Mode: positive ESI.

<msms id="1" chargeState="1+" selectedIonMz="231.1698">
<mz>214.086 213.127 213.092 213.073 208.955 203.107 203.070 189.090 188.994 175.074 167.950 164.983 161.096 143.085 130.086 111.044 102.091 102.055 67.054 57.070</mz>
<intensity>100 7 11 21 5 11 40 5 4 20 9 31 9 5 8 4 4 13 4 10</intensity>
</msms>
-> Composition C11H23N2O3+; not identified further. This scan alone may not settle the call. RT 1.1 min.

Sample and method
Instrument: Q Exactive
Sample metadata: method: C18 reverse phase, positive ESI, Q Exactive; run type: standard; extract: ethyl acetate
Title: Chemical and Genetic Fungal Diversity
